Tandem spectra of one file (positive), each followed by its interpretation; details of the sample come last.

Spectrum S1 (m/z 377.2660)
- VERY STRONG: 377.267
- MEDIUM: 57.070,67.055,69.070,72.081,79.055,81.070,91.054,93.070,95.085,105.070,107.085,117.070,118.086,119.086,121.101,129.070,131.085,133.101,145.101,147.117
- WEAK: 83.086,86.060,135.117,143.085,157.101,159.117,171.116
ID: Probably MG 20:5, C23H36O4, as [M+H]+. Elutes at 5.0 min.
Peaks: 377.267 precursor; 171.116 C13H15+; 159.117 C12H15+; 157.101 C12H13+; 147.117 C11H15+; 145.101 C11H13+; 143.085 C11H11+; 135.117 C10H15+; 133.101 C10H13+; 131.085 C10H11+; 129.070 C10H9+; 121.101 C9H13+; 119.086 C9H11+; 117.070 C9H9+; 107.085 C8H11+; 105.070 C8H9+; 95.085 C7H11+; 93.070 C7H9+; 91.054 C7H7+; 83.086 C6H11+; 81.070 C6H9+; 79.055 C6H7+; 69.070 C5H9+; 67.055 C5H7+; 57.070 C4H9+

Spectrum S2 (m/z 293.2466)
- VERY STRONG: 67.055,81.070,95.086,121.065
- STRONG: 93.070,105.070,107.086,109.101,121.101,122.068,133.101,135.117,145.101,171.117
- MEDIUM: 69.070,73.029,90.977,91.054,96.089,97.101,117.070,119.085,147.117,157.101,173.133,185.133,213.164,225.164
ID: Likely formula C19H32O2 ([M+H]+, ion C19H33O2+). Elutes at 5.0 min.
Possible structures for C19H32O2 [M+H]+ (probability): Androstane-3,17-diol, CC12CCC3C(CCC4CC(O)CCC43C)C1CCC2O, p=30%; CC12CCCCC1CCC1C2CCC2(C)C1CCC2(O)O, p=7%; CC12CCC3C(CCC4CC(O)CCC43C)C1CC(O)C2, p=6%; [(Z)-heptadec-13-en-11-ynyl] acetate, CCCC=CC#CCCCCCCCCCCOC(C)=O, p=4%; not listed, p=53%
Peaks: 213.164 C16H21+ loss of C3H12O2; 157.101 C12H13+ loss of C7H20O2; 147.117 C11H15+ loss of C8H18O2; 145.101 C11H13+ loss of C8H20O2; 135.117 C10H15+ loss of C9H18O2; 133.101 C10H13+ loss of C9H20O2; 121.101 C9H13+ loss of C10H20O2; 121.065 C8H9O+ loss of C11H24O; 119.085 C9H11+ loss of C10H22O2; 117.070 C9H9+ loss of C10H24O2; 109.101 C8H13+ loss of C11H20O2; 107.086 C8H11+ loss of C11H22O2; 105.070 C8H9+ loss of C11H24O2; 97.101 C7H13+ loss of C12H20O2; 95.086 C7H11+ loss of C12H22O2; 93.070 C7H9+; 91.054 C7H7+; 81.070 C6H9+; 73.029 C3H5O2+; 69.070 C5H9+; 67.055 C5H7+

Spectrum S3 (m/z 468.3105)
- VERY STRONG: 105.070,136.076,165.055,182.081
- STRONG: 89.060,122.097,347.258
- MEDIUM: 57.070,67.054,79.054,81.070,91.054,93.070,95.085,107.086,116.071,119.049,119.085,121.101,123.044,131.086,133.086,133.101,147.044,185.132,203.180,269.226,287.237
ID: A weak lead: FA 20:4 amide of tyrosine, C29H41NO4, [M+H]+. Elutes at 4.9 min.
Peaks: 347.258 C22H35O3+ loss of C7H7NO; 287.237 C20H31O+ loss of C9H11NO3; 269.226 C20H29+ loss of C9H13NO4; 203.180 C15H23+; 185.132 C14H17+; 182.081 C9H12NO3+; 165.055 C9H9O3+; 147.044 C9H7O2+; 136.076 C8H10NO+; 133.101 C10H13+; 131.086 C10H11+; 123.044 C7H7O2+; 122.097 C8H12N+; 121.101 C9H13+; 119.085 C9H11+; 119.049 C8H7O+; 116.071 C5H10NO2+; 107.086 C8H11+; 105.070 C8H9+; 95.085 C7H11+; 93.070 C7H9+; 91.054 C7H7+; 81.070 C6H9+; 79.054 C6H7+; 67.054 C5H7+; 57.070 C4H9+

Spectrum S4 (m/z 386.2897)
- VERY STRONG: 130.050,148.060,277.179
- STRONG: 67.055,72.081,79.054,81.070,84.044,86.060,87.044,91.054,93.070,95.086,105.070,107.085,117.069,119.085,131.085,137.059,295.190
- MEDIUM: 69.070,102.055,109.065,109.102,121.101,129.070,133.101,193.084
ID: Best ion formula, uncertain: C21H40NO5+. Elutes at 4.7 min.
Possible structures for C21H36O5 [M+NH4]+ (probability): Carboprost, CCCCCC(C)(O)C=CC1C(O)CC(O)C1CC=CCCCC(=O)O, p=11%; not listed, p=89%
Peaks: 148.060 C5H10NO4+; 137.059 C8H9O2+; 133.101 C10H13+; 131.085 C10H11+; 130.050 C5H8NO3+; 129.070 C10H9+; 121.101 C9H13+; 119.085 C9H11+; 117.069 C9H9+; 109.102 C8H13+; 109.065 C7H9O+; 107.085 C8H11+; 105.070 C8H9+; 102.055 C4H8NO2+; 95.086 C7H11+; 93.070 C7H9+; 91.054 C7H7+; 87.044 C4H7O2+; 86.060 C4H8NO+; 84.044 C4H6NO+; 81.070 C6H9+; 79.054 C6H7+; 72.081 C4H10N+; 69.070 C5H9+; 67.055 C5H7+

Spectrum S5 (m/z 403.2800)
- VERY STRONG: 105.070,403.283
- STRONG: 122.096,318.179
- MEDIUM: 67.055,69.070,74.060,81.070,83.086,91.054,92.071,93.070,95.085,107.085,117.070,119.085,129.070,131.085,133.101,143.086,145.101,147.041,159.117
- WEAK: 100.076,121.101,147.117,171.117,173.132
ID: Likely formula C23H40O4 ([M+Na]+, ion C23H40NaO4+). This ion alone may not settle the call. Elutes at 4.8 min.
Peaks: 403.283 precursor; 318.179 C17H27NaO4+•; 173.132 C13H17+; 171.117 C13H15+; 159.117 C12H15+; 147.117 C11H15+; 147.041 C7H8NaO2+; 145.101 C11H13+; 143.086 C11H11+; 133.101 C10H13+; 131.085 C10H11+; 129.070 C10H9+; 121.101 C9H13+; 119.085 C9H11+; 117.070 C9H9+; 107.085 C8H11+; 105.070 C8H9+; 95.085 C7H11+; 93.070 C7H9+; 91.054 C7H7+; 83.086 C6H11+; 81.070 C6H9+; 69.070 C5H9+; 67.055 C5H7+

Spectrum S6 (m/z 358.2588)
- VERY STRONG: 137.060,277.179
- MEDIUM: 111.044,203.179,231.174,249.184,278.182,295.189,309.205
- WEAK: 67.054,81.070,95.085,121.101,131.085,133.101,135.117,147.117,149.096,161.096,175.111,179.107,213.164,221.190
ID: Likely formula C19H32O5 ([M+NH4]+, ion C19H36NO5+). Elutes at 4.7 min.
Possible structures for C19H32O5 [M+NH4]+ (probability): COC(=O)CCCCCCCCCCC1(OC)OC(=O)C(C)=C1C, p=46%; COC1(OC)CC(=O)C(CCCCCCCCCCO)=C(C)C1=O, p=4%; not listed, p=50%
Peaks: 309.205 C18H29O4+ loss of CH7NO; 295.189 C17H27O4+ loss of C2H9NO; 277.179 C17H25O3+ loss of C2H11NO2; 249.184 C16H25O2+ loss of C3H11NO3; 231.174 C16H23O+ loss of C3H13NO4; 137.060 C8H9O2+; 111.044 C6H7O2+; 81.070 C6H9+

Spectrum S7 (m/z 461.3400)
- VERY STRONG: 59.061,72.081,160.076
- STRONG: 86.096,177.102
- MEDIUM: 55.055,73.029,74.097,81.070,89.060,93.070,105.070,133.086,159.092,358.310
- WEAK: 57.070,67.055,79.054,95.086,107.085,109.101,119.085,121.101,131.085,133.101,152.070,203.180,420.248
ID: Fragments with one fitting formula: 159.092 C10H11N2+, 133.086 C6H13O3+, 105.070 C8H9+, 93.070 C7H9+, 89.060 C4H9O2+, 86.096 C5H12N+, 81.070 C6H9+, 74.097 C4H12N+, 73.029 C3H5O2+, 72.081 C4H10N+, 59.061 C2H7N2+, 55.055 C4H7+. Tentative formulas, best first: C24H49N2O4S+ 0.42. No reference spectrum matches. Elutes at 5.0 min.

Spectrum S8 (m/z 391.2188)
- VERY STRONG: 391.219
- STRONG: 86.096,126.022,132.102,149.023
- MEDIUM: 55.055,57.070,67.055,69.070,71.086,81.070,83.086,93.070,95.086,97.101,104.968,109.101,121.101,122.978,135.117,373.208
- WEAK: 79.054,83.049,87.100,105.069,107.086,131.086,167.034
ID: Neutral losses: H2O to 373.208. Fragments with one fitting formula: 135.117 C10H15+, 132.102 C6H14NO2+, 131.086 C10H11+, 121.101 C9H13+, 109.101 C8H13+, 107.086 C8H11+, 105.069 C8H9+, 97.101 C7H13+, 95.086 C7H11+, 93.070 C7H9+, 86.096 C5H12N+, 83.086 C6H11+, 83.049 C5H7O+, 81.070 C6H9+, 79.054 C6H7+, 71.086 C5H11+, 69.070 C5H9+, 67.055 C5H7+, 57.070 C4H9+, 55.055 C4H7+. No confident formula. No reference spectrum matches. Elutes at 4.9 min.

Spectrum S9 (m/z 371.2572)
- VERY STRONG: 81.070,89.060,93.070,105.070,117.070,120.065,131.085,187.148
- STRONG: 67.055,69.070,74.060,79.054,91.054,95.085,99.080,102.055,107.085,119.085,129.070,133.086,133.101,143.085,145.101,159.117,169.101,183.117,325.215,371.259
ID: The ion is C24H35O3+. Elutes at 4.9 min.
Peaks: 371.259 precursor; 325.215 C22H29O2+ loss of C2H6O; 187.148 C14H19+ loss of C10H16O3; 183.117 C14H15+ loss of C10H20O3; 169.101 C13H13+; 159.117 C12H15+; 145.101 C11H13+; 143.085 C11H11+; 133.101 C10H13+; 131.085 C10H11+; 129.070 C10H9+; 119.085 C9H11+; 117.070 C9H9+; 107.085 C8H11+; 105.070 C8H9+; 99.080 C6H11O+; 95.085 C7H11+; 93.070 C7H9+; 91.054 C7H7+; 81.070 C6H9+; 79.054 C6H7+; 69.070 C5H9+; 67.055 C5H7+

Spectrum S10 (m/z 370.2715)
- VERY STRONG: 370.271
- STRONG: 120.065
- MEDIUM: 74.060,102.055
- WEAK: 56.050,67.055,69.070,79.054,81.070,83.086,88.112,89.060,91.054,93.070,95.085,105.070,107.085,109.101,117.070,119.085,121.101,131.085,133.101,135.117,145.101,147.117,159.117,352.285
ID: Fragments with one fitting formula: 121.101 C9H13+, 120.065 C4H10NO3+, 119.085 C9H11+, 107.085 C8H11+, 105.070 C8H9+, 102.055 C4H8NO2+, 95.085 C7H11+, 93.070 C7H9+, 91.054 C7H7+, 81.070 C6H9+, 74.060 C3H8NO+, 69.070 C5H9+, 67.055 C5H7+, 56.050 C3H6N+. No confident formula. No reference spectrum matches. Elutes at 4.8 min.

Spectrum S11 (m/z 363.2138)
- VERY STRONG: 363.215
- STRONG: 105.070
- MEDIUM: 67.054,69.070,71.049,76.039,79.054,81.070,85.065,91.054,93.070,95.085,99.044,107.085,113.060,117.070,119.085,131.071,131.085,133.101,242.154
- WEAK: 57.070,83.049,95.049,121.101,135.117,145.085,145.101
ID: Likely formula C19H32O5 ([M+Na]+, ion C19H32NaO5+). This ion alone may not settle the call. Elutes at 4.7 min.
Peaks: 363.215 precursor; 145.101 C11H13+; 145.085 C7H13O3+; 135.117 C10H15+; 133.101 C10H13+; 131.085 C10H11+; 131.071 C6H11O3+; 121.101 C9H13+; 119.085 C9H11+; 117.070 C9H9+; 113.060 C6H9O2+; 107.085 C8H11+; 105.070 C8H9+; 99.044 C5H7O2+; 95.085 C7H11+; 95.049 C6H7O+; 93.070 C7H9+; 91.054 C7H7+; 85.065 C5H9O+; 83.049 C5H7O+; 81.070 C6H9+; 79.054 C6H7+; 71.049 C4H7O+; 69.070 C5H9+; 67.054 C5H7+; 57.070 C4H9+

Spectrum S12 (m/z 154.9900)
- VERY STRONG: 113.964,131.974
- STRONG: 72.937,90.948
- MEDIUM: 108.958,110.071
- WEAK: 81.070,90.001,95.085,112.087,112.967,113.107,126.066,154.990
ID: Reads as inorganic or metal-containing ion. Elutes at 4.9 min.

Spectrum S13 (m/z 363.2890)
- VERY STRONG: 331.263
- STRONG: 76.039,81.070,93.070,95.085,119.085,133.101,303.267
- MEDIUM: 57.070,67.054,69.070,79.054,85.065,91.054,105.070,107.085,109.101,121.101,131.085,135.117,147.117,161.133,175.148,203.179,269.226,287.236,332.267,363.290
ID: Best ion formula, uncertain: C23H39O3+. Elutes at 4.8 min.
Possible structures (probability): COC1(OC)CCC2(C)C(CCC3C2CCC2(C)C(C(C)=O)CCC32)C1 as [M+H]+, p=15%; Persin, CCCCCC=CCC=CCCCCCCCC(=O)CC(O)COC(C)=O as [M+H-H2O]+, p=5%; 2-methoxyethyl (5Z,8Z,11Z,14Z)-icosa-5,8,11,14-tetraenoate, CCCCCC=CCC=CCC=CCC=CCCCC(=O)OCCOC as [M+H]+, p=4%; not listed, p=76%
Peaks: 363.290 precursor; 331.263 C22H35O2+ loss of CH4O; 303.267 C21H35O+ loss of C2H4O2; 287.236 C20H31O+ loss of C3H8O2; 269.226 C20H29+ loss of C3H10O3; 203.179 C15H23+ loss of C8H16O3; 175.148 C13H19+ loss of C10H20O3; 161.133 C12H17+; 147.117 C11H15+; 135.117 C10H15+; 133.101 C10H13+; 131.085 C10H11+; 121.101 C9H13+; 119.085 C9H11+; 109.101 C8H13+; 107.085 C8H11+; 105.070 C8H9+; 95.085 C7H11+; 93.070 C7H9+; 91.054 C7H7+; 85.065 C5H9O+; 81.070 C6H9+; 79.054 C6H7+; 69.070 C5H9+; 67.054 C5H7+; 57.070 C4H9+

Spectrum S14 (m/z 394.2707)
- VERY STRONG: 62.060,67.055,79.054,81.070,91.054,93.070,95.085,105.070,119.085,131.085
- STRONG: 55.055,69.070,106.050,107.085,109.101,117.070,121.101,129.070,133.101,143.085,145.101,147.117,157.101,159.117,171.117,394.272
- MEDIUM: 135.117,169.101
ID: A weak lead: NAE 22:6, C24H37NO2, [M+Na]+. This ion alone may not settle the call. Elutes at 4.8 min.
Peaks: 394.272 precursor; 171.117 C13H15+; 169.101 C13H13+; 159.117 C12H15+; 157.101 C12H13+; 147.117 C11H15+; 145.101 C11H13+; 143.085 C11H11+; 135.117 C10H15+; 133.101 C10H13+; 131.085 C10H11+; 129.070 C10H9+; 121.101 C9H13+; 119.085 C9H11+; 117.070 C9H9+; 109.101 C8H13+; 107.085 C8H11+; 105.070 C8H9+; 95.085 C7H11+; 93.070 C7H9+; 91.054 C7H7+; 81.070 C6H9+; 79.054 C6H7+; 69.070 C5H9+; 67.055 C5H7+; 62.060 C2H8NO+; 55.055 C4H7+

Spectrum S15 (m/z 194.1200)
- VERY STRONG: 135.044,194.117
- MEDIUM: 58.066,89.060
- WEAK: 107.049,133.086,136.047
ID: Likely formula C11H15NO2 ([M+H]+, ion C11H16NO2+). Elutes at 5.0 min.
Possible structures for C11H15NO2 [M+H]+ (probability): Butyl 4-aminobenzoate, CCCCOC(=O)c1ccc(N)cc1, p=20%; pentyl pyridine-4-carboxylate, CCCCCOC(=O)c1ccncc1, p=4%; not listed, p=76%
Peaks: 194.117 precursor; 135.044 C8H7O2+ loss of C3H9N; 107.049 C7H7O+ loss of C4H9NO; 58.066 C3H8N+ loss of C8H8O2

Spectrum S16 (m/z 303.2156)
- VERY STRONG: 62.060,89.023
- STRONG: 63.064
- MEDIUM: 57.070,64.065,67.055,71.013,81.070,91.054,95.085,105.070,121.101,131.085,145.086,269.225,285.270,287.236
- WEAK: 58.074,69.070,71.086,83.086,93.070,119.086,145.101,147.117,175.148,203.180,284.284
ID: The ion is C16H31O5+. This scan alone may not settle the call. Elutes at 5.0 min.

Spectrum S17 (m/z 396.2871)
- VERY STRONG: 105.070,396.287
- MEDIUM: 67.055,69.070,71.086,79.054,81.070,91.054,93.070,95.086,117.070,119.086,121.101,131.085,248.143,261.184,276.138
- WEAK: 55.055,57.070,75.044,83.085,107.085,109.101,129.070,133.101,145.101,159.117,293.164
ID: Best ion formula, uncertain: C19H43NO5P+. This scan alone may not settle the call. Elutes at 4.9 min.
Peaks: 396.287 precursor; 145.101 C11H13+; 131.085 C10H11+; 129.070 C10H9+; 121.101 C9H13+; 119.086 C9H11+; 117.070 C9H9+; 107.085 C8H11+; 105.070 C8H9+; 95.086 C7H11+; 93.070 C7H9+; 91.054 C7H7+; 81.070 C6H9+; 79.054 C6H7+; 71.086 C5H11+; 69.070 C5H9+; 67.055 C5H7+

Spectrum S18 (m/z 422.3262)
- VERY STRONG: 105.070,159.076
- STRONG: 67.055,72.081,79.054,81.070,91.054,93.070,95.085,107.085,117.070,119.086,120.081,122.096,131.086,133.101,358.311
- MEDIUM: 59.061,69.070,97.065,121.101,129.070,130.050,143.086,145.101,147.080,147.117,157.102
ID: Best ion formula, uncertain: C25H44NO4+. Elutes at 4.8 min.
Peaks: 358.311 C24H40NO+ loss of CH2O2 + H2O; 157.102 C12H13+; 147.117 C11H15+; 147.080 C10H11O+; 145.101 C11H13+; 143.086 C11H11+; 133.101 C10H13+; 131.086 C10H11+; 130.050 C5H8NO3+; 129.070 C10H9+; 122.096 C8H12N+; 121.101 C9H13+; 120.081 C8H10N+; 119.086 C9H11+; 117.070 C9H9+; 107.085 C8H11+; 105.070 C8H9+; 97.065 C6H9O+; 95.085 C7H11+; 93.070 C7H9+; 91.054 C7H7+; 81.070 C6H9+; 79.054 C6H7+; 72.081 C4H10N+; 69.070 C5H9+; 67.055 C5H7+

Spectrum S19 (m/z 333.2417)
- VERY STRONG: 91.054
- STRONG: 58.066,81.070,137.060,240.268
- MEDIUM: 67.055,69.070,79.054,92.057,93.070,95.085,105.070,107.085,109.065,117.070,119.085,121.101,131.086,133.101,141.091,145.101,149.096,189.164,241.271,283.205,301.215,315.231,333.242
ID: The ion is C21H33O3+. This scan alone may not settle the call. Elutes at 4.8 min.
Peaks: 333.242 precursor; 315.231 C21H31O2+ loss of H2O; 301.215 C20H29O2+ loss of CH4O; 283.205 C20H27O+ loss of CH6O2; 189.164 C14H21+ loss of C7H12O3; 149.096 C10H13O+ loss of C11H20O2; 145.101 C11H13+ loss of C10H20O3; 141.091 C8H13O2+ loss of C13H20O; 137.060 C8H9O2+ loss of C13H24O; 133.101 C10H13+; 131.086 C10H11+; 121.101 C9H13+; 119.085 C9H11+; 117.070 C9H9+; 109.065 C7H9O+; 107.085 C8H11+; 105.070 C8H9+; 95.085 C7H11+; 93.070 C7H9+; 91.054 C7H7+; 81.070 C6H9+; 79.054 C6H7+; 69.070 C5H9+; 67.055 C5H7+

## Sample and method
Source given for the study: environmental samples
Instrument: Q Exactive
Preparation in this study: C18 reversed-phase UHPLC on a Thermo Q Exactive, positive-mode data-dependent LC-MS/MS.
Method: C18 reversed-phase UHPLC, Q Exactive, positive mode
Title: EMP 500 Metabolomics
Tags: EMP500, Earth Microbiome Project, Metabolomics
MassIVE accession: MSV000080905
